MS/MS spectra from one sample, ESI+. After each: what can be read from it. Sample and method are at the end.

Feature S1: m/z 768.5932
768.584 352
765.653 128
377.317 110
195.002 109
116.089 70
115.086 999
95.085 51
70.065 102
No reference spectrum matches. Formula: undetermined. By mass alone: 115.086 C5H11N2O+, 95.085 C7H11+, 70.065 C4H8N+. tR 22.2 min.

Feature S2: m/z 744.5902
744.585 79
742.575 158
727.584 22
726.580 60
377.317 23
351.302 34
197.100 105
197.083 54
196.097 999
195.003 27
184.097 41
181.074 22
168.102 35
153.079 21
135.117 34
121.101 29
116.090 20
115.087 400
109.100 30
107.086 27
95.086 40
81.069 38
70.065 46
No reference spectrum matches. Ranked ion formulas (unconfirmed): C44H78N3O6+ (score 0.13, explains 90%). By mass alone: 115.087 C5H11N2O+. tR 21.5 min.

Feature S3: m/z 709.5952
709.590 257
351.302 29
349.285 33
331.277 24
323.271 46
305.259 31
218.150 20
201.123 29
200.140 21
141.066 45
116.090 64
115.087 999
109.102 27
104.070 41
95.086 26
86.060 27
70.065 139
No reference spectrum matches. Ranked ion formulas (unconfirmed): C38H81N2O9+ (score 0.14, explains 82%). By mass alone: 115.087 C5H11N2O+, 70.065 C4H8N+. tR 21.7 min.

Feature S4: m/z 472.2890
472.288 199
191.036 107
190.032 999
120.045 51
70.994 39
Tentative composition C28H42NO3S+. Confidence 0.72. tR 20.6 min.
Peaks:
- m/z 120.045 C7H6NO+
- m/z 190.032 C10H8NOS+
- m/z 472.288 C28H42NO3S+ (precursor)

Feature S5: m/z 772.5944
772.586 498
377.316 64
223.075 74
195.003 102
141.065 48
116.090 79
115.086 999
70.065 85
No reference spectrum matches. Formula: undetermined. By mass alone: 115.086 C5H11N2O+, 70.065 C4H8N+. tR 22.1 min.

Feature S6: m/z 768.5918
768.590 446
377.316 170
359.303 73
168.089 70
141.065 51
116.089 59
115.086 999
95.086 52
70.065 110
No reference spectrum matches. Formula: undetermined. By mass alone: 141.065 C6H9N2O2+, 115.086 C5H11N2O+, 95.086 C7H11+, 70.065 C4H8N+. tR 20.3 min.

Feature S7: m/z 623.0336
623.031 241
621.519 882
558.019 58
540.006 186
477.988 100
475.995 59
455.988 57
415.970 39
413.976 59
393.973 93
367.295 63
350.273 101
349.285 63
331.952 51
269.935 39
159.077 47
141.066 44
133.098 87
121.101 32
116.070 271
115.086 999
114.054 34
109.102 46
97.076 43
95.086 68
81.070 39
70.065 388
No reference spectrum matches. Formula: undetermined. By mass alone: 116.070 C5H10NO2+, 115.086 C5H11N2O+, 95.086 C7H11+, 70.065 C4H8N+. tR 20.8 min.

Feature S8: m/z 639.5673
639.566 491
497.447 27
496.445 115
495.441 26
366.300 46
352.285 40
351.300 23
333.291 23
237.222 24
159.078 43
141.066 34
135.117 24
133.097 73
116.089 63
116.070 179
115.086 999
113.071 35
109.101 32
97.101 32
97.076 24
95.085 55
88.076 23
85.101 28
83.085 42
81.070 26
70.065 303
Likely formula C38H74N2O5 ([M+H]+, ion C38H75N2O5+). Confidence 0.98. tR 20.2 min.
Peaks:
- m/z 70.065 C4H8N+
- m/z 83.085 C6H11+
- m/z 95.085 C7H11+
- m/z 115.086 C5H11N2O+
- m/z 116.070 C5H10NO2+
- m/z 133.097 C5H13N2O2+
- m/z 352.285 C21H38NO3+
- m/z 366.300 C22H40NO3+
- m/z 639.566 C38H75N2O5+ (precursor)
Chance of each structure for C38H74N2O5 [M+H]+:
- CCCCCCCCCCCCCCCCC(=O)OC(CCCCCCCCCCCCC)CC(=O)NC(CCCN)C(=O)O (in silico), p=0.08
- CCCCCCCCCCCCCCCCC(=O)OC(CCCCCCCC)CCCCCCC(=O)NC(CCCN)C(=O)O, p=0.03
- CC(C)CCCCCCCCCCCCCC(=O)OC(CCCCCCCCCCC(C)C)CC(=O)NC(CCCN)C(=O)O (in silico), p=0.03
- not listed, p=0.86

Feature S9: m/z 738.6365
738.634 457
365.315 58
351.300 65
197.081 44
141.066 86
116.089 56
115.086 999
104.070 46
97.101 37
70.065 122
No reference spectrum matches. Ranked ion formulas (unconfirmed): C43H84N3O6+ (score 0.16, explains 92%). By mass alone: 141.066 C6H9N2O2+, 115.086 C5H11N2O+, 70.065 C4H8N+. tR 20.6 min.

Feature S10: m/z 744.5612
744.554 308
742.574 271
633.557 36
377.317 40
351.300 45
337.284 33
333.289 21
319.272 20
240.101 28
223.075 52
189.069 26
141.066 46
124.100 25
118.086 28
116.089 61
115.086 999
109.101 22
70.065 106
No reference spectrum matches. Formula: undetermined. By mass alone: 115.086 C5H11N2O+, 70.065 C4H8N+. tR 19.8 min.

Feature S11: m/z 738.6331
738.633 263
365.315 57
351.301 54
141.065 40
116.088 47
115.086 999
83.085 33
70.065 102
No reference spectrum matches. Formula: undetermined. By mass alone: 115.086 C5H11N2O+, 70.065 C4H8N+. tR 19.8 min.

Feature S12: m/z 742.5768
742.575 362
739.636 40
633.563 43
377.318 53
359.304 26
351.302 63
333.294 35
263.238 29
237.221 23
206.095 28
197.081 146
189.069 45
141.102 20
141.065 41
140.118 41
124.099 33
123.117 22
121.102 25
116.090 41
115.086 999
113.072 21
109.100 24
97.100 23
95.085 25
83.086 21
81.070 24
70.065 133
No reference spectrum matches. Formula: undetermined. By mass alone: 115.086 C5H11N2O+, 70.065 C4H8N+. tR 20.8 min.

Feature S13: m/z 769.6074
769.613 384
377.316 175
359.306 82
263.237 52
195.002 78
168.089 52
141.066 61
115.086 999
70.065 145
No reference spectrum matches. Formula: undetermined. By mass alone: 141.066 C6H9N2O2+, 115.086 C5H11N2O+, 70.065 C4H8N+. tR 20.4 min.

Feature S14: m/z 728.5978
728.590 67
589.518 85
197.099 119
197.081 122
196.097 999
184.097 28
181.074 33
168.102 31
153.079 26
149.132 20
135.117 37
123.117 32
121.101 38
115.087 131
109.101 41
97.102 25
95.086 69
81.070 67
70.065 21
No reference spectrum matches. Formula: undetermined. By mass alone: 115.087 C5H11N2O+, 95.086 C7H11+, 81.070 C6H9+. tR 21.9 min.

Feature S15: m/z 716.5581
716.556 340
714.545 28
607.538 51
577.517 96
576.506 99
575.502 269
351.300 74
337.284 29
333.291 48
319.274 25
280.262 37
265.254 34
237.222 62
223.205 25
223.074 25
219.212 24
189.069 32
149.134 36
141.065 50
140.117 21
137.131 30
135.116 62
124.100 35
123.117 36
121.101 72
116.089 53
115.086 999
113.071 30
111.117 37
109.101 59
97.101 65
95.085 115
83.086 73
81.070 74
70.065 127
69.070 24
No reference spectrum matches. Ranked ion formulas (unconfirmed): C42H74N3O6+ (score 0.19, explains 86%). By mass alone: 135.116 C10H15+, 121.101 C9H13+, 115.086 C5H11N2O+, 109.101 C8H13+, 97.101 C7H13+, 95.085 C7H11+, 83.086 C6H11+, 81.070 C6H9+, 70.065 C4H8N+. tR 19.9 min.

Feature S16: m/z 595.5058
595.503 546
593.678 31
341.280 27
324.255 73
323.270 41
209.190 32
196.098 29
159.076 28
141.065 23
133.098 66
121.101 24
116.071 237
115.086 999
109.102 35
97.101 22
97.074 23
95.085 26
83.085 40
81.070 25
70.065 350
Likely formula C35H66N2O5 ([M+H]+, ion C35H67N2O5+). Class: Carboxylic acids and derivatives. Confidence 0.98. tR 20.9 min.
Peaks:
- m/z 70.065 C4H8N+
- m/z 115.086 C5H11N2O+
- m/z 116.071 C5H10NO2+
- m/z 323.270 C19H35N2O2+
- m/z 595.503 C35H67N2O5+ (precursor)
Chance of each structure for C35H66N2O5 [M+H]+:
- CCCCCCC=CCCCCCCCC(=O)OC(CCCCCC)CCCCCCC(=O)NC(CCCN)C(=O)O, p=0.30
- CCCCC=CCCCCCCCC(=O)OC(CCCCCCCC)CCCCCCC(=O)NC(CCCN)C(=O)O, p=0.07
- not listed, p=0.63

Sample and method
Species: Vibrio coralliilyticus
MS platform: impact II
Material: bacterial culture from coral isolate
Extract: fresh (wet) material
MassIVE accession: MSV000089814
